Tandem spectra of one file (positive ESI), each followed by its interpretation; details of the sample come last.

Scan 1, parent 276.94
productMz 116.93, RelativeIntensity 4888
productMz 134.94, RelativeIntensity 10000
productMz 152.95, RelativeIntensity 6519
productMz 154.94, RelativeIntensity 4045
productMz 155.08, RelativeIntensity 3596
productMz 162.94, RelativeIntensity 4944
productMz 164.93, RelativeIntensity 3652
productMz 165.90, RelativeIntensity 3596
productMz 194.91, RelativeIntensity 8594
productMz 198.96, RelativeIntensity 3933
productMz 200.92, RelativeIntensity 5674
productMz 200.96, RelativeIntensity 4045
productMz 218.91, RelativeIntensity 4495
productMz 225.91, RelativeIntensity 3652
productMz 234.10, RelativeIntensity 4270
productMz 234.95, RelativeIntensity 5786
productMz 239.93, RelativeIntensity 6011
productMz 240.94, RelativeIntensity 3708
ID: Likely inorganic or metal-containing ion. Confidence 0.65. Retention 2.4 min.

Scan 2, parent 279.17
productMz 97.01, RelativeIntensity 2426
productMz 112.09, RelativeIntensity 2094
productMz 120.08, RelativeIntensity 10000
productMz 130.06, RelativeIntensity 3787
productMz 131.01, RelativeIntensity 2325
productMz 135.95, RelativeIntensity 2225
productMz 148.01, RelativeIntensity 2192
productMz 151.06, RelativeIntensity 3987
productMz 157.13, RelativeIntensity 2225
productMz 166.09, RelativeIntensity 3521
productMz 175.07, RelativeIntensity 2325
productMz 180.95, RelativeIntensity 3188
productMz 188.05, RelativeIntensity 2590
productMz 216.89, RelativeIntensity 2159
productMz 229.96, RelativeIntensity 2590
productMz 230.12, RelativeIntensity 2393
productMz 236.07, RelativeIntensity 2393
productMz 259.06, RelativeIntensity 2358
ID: Best ion formula, uncertain: C15H23N2O3+. A better scan would help confirm this. Retention 3.2 min.

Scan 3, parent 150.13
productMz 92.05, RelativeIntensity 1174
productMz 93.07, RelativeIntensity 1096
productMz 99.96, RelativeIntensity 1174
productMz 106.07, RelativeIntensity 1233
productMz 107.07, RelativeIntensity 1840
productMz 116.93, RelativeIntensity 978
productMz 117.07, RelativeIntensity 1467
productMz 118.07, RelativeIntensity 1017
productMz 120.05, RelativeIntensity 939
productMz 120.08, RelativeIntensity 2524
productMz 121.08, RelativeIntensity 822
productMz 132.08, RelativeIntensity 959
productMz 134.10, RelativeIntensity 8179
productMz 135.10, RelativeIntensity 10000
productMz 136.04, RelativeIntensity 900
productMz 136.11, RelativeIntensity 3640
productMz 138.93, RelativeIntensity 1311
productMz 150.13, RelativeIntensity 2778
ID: Best ion formula, uncertain: C10H16N+. A better scan would help confirm this. Retention 3.5 min.

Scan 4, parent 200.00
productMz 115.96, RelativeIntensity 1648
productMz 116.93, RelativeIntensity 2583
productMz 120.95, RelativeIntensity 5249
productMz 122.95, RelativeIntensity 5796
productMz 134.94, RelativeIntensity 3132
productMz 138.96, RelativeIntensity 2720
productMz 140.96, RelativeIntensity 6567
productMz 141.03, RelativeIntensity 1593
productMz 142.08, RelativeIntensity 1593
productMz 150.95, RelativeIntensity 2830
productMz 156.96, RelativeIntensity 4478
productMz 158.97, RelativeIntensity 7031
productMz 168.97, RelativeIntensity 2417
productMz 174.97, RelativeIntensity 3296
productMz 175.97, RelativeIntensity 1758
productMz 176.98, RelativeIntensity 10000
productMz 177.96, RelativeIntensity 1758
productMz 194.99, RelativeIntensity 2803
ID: Likely inorganic or metal-containing ion. Confidence 0.80. Retention 3.9 min.

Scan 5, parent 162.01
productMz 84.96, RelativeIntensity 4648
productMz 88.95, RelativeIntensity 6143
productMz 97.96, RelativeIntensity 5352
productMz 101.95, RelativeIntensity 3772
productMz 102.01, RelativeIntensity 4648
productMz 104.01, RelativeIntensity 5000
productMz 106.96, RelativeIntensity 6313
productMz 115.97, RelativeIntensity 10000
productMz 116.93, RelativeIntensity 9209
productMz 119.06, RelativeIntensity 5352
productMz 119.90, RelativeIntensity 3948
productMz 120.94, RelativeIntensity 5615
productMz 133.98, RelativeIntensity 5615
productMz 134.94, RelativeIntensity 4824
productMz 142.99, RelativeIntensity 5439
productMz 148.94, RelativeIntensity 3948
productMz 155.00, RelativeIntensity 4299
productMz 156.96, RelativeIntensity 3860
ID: Likely inorganic or metal-containing ion. Confidence 0.65. Retention 4.0 min.

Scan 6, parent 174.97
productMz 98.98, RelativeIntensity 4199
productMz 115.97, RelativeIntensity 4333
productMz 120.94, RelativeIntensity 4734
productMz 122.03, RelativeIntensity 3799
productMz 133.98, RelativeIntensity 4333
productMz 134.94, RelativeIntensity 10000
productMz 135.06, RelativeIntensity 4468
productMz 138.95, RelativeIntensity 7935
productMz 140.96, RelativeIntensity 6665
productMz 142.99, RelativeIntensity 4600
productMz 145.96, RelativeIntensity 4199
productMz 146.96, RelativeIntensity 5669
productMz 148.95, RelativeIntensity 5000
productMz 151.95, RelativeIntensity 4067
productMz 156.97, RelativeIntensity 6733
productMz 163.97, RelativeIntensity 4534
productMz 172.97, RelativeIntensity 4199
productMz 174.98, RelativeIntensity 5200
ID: Likely inorganic or metal-containing ion. Confidence 0.65. Retention 4.3 min.

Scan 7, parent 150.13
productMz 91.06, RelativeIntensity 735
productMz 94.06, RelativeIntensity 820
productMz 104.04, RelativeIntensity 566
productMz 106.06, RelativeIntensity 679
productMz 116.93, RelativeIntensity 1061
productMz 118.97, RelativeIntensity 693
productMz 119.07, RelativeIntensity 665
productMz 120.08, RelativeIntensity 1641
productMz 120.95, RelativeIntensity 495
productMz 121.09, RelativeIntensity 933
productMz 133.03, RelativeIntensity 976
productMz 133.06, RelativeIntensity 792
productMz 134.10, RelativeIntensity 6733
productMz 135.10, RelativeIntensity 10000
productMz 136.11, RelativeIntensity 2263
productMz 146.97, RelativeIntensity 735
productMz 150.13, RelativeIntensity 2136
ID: Composition C10H16N+; not identified further. A better scan would help confirm this. Retention 4.3 min.

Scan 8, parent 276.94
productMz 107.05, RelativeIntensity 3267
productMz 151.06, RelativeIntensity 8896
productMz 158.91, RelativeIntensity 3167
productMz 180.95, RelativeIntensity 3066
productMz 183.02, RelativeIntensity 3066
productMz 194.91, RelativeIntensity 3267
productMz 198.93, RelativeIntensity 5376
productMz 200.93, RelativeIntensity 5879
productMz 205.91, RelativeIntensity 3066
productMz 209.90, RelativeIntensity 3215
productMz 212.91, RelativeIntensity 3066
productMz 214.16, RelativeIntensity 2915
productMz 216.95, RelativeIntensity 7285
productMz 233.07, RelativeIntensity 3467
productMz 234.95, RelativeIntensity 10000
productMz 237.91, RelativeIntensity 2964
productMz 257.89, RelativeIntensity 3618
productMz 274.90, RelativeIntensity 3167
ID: Likely inorganic or metal-containing ion. Confidence 0.65. Retention 4.3 min.

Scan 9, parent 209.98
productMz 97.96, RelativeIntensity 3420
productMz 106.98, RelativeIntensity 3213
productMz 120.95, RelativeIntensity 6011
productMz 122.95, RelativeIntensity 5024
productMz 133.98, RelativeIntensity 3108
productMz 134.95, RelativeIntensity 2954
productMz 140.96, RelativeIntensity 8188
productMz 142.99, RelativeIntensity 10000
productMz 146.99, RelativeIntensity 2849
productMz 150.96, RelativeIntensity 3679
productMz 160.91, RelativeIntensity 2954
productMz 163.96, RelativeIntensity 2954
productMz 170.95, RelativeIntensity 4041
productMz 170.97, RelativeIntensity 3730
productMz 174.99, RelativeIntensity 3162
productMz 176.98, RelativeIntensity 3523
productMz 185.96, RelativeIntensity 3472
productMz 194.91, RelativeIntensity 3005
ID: Likely inorganic or metal-containing ion. Confidence 0.65. Retention 4.4 min.

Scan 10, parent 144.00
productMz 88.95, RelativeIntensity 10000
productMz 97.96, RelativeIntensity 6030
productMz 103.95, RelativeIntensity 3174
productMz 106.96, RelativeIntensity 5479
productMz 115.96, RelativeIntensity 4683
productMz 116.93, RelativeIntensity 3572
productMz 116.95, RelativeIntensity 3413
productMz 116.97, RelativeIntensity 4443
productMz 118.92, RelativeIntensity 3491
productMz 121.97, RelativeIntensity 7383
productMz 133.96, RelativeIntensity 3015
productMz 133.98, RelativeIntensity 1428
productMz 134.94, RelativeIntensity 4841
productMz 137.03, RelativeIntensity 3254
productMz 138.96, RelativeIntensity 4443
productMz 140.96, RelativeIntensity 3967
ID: Likely inorganic or metal-containing ion. Confidence 0.65. Retention 4.4 min.

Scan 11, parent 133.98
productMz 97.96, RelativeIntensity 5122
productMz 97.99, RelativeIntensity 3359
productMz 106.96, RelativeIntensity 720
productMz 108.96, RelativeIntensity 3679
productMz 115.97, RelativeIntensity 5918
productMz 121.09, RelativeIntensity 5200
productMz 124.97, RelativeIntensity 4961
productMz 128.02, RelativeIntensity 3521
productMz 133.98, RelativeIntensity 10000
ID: Likely inorganic or metal-containing ion. Confidence 0.80. Retention 4.5 min.

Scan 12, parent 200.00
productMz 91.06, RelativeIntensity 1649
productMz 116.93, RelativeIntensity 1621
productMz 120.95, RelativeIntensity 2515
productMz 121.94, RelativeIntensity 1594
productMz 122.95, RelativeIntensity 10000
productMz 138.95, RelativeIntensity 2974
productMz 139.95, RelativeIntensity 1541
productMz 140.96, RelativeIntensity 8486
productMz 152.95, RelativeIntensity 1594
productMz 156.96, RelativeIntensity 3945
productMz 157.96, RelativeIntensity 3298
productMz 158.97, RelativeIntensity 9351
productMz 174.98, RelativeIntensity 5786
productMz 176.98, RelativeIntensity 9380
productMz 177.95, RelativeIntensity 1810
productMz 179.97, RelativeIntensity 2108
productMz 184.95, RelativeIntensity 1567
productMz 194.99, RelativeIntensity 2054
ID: Likely inorganic or metal-containing ion. Confidence 0.80. Retention 4.5 min.

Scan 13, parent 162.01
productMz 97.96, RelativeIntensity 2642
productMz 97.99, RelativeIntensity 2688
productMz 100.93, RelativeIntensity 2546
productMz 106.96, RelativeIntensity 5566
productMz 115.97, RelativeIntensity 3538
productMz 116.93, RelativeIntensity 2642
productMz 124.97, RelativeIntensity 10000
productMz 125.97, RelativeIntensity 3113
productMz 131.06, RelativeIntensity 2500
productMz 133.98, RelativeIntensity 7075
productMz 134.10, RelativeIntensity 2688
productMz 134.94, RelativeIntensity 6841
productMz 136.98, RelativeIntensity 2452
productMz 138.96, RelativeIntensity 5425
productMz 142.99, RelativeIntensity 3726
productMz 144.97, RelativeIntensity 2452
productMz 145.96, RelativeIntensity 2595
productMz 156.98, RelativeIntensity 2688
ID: Likely inorganic or metal-containing ion. Confidence 0.65. Retention 4.6 min.

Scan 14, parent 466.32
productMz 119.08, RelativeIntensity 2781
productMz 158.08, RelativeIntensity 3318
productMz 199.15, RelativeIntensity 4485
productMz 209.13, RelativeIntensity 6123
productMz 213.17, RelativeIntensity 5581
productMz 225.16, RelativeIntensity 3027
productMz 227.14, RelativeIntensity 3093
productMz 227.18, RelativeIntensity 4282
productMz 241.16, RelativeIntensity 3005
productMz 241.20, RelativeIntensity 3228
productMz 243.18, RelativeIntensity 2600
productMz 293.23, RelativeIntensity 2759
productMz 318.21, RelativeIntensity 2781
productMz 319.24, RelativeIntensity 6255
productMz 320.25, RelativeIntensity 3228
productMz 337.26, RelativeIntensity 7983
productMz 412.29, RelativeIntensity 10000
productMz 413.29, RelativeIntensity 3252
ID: Likely glycocholic acid, CC(CCC(=O)NCC(=O)O)C1CCC2C3C(O)CC4CC(O)CCC4(C)C3CC(O)C12C (C26H43NO6, [M+H]+). Retention 4.7 min.

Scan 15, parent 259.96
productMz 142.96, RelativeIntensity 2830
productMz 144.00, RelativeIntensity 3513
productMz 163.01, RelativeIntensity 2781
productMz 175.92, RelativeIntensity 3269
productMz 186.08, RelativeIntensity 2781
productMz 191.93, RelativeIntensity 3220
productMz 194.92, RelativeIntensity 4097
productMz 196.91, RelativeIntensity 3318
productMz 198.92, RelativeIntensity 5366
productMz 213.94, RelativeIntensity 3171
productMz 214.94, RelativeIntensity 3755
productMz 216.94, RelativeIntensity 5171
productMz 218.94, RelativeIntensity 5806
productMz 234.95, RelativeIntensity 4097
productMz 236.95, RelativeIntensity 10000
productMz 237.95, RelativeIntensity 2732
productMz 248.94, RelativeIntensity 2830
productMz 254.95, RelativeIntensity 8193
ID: Likely inorganic or metal-containing ion. Confidence 0.65. Retention 4.8 min.

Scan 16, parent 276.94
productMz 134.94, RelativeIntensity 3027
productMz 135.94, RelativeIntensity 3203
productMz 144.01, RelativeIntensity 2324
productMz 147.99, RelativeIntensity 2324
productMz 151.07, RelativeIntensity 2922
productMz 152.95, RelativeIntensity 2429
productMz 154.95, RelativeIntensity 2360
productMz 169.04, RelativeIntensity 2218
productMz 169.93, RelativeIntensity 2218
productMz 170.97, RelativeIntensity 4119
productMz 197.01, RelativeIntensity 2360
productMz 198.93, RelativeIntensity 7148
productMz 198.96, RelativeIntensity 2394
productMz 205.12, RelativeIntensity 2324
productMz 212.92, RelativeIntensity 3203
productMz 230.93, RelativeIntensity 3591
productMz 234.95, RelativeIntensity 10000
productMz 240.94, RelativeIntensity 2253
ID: Likely inorganic or metal-containing ion. Confidence 0.65. Retention 4.8 min.

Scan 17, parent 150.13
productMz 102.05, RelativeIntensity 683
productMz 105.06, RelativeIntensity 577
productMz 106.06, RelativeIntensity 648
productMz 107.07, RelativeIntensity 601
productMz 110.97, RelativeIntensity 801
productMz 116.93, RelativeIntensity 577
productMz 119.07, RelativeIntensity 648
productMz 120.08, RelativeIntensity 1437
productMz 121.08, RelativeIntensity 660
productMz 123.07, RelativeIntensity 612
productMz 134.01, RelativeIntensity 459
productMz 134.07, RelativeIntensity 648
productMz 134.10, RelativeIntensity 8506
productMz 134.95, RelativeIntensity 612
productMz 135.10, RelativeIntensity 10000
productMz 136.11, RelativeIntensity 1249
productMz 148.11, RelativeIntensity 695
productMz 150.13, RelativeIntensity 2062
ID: Composition C10H16N+; not identified further. Retention 4.8 min.

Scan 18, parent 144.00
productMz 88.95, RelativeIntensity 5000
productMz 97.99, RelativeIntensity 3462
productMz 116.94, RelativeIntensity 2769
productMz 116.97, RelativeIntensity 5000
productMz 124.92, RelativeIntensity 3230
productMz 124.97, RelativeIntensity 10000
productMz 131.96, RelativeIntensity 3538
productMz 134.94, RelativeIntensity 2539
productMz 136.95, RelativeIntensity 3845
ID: Likely inorganic or metal-containing ion. Confidence 0.65. Retention 4.9 min.

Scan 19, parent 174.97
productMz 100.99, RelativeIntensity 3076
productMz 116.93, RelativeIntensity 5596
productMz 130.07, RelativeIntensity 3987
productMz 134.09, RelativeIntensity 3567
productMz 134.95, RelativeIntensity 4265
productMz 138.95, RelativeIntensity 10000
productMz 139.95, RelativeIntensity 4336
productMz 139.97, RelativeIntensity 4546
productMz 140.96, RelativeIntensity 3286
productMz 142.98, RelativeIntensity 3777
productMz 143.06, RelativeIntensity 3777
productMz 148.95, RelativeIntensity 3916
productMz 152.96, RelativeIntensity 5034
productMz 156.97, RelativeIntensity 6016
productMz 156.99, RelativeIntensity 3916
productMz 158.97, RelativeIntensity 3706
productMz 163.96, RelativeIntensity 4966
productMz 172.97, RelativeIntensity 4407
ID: Likely inorganic or metal-containing ion. Confidence 0.65. Retention 5.0 min.

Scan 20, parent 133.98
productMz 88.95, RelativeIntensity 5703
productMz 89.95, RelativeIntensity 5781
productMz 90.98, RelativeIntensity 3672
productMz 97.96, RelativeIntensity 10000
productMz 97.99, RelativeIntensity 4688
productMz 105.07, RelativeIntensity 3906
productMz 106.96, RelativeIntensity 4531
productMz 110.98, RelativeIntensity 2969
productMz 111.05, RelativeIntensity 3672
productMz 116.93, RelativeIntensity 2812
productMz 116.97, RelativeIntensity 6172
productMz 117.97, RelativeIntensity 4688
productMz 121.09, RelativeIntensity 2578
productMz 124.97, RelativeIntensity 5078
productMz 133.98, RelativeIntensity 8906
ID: Likely inorganic or metal-containing ion. Confidence 0.65. Retention 5.0 min.

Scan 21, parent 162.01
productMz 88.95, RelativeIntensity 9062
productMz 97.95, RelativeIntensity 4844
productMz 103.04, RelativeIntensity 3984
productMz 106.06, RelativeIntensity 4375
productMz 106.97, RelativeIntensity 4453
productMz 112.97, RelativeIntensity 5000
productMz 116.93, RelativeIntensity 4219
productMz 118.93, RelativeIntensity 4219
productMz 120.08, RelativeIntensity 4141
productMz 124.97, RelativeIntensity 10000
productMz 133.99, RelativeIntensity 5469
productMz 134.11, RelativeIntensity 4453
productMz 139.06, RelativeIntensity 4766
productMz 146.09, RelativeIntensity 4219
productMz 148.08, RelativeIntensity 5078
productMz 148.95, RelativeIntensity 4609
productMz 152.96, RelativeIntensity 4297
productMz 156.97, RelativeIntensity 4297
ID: Likely inorganic or metal-containing ion. A better scan would help confirm this. Confidence 0.70. Retention 5.1 min.

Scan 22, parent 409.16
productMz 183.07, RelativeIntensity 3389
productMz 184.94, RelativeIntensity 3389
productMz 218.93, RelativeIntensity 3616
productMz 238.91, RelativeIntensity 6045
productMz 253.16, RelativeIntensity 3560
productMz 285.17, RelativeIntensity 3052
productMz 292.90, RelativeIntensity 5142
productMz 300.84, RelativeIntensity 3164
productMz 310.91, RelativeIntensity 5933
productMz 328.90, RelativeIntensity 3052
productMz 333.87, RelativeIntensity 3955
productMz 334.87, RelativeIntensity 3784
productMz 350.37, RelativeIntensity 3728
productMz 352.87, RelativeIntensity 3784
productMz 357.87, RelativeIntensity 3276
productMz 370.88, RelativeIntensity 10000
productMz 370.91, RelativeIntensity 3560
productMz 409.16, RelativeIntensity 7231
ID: Best ion formula, uncertain: C22H26NaO6+. This ion alone may not settle the call. Retention 5.1 min.

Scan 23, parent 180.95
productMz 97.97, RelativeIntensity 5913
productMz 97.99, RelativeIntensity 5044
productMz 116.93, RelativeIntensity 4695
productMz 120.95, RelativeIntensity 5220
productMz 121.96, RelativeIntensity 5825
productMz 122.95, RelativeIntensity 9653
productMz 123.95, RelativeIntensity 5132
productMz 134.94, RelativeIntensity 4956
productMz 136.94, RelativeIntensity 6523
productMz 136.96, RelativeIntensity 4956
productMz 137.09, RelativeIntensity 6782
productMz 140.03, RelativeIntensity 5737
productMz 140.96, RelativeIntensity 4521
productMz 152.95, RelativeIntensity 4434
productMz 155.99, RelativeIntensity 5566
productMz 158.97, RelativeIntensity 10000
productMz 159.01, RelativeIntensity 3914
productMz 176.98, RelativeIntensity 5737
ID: Likely inorganic or metal-containing ion. Confidence 0.65. Retention 5.2 min.

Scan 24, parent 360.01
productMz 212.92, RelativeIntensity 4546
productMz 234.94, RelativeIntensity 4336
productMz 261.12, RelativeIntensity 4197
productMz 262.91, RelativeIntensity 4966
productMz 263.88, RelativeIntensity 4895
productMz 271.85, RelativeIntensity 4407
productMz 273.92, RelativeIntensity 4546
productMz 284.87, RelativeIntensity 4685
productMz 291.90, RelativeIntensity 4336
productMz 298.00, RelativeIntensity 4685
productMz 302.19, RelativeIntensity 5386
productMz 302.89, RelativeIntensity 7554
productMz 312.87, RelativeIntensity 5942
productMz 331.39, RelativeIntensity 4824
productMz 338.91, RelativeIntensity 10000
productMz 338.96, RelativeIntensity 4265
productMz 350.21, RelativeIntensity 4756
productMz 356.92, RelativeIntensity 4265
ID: Likely inorganic or metal-containing ion. Confidence 0.65. Retention 5.2 min.

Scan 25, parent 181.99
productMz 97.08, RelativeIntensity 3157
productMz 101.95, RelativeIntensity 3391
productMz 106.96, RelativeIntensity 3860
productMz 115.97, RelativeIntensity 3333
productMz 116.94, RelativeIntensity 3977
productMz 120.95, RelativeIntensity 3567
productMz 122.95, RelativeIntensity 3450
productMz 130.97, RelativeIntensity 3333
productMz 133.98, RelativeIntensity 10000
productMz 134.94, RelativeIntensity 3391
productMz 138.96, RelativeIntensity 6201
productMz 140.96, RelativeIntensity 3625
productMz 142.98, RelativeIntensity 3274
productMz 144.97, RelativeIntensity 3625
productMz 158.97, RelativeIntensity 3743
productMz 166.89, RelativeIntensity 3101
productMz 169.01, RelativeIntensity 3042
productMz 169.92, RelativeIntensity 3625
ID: Likely inorganic or metal-containing ion. Confidence 0.65. Retention 5.3 min.

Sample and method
Organism: Homo sapiens
Acquired on: maXis
Study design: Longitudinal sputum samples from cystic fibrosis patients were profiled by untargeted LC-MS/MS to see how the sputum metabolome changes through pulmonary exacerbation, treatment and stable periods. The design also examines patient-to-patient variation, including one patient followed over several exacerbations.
This injection: clinical group: cystic fibrosis; method: Bruker maXis qTOF, positive mode, LC-MS/MS; material: sputum; extract: ethyl acetate then methanol
Study: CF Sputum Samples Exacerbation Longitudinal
Keywords: cystic fibrosis, sputum
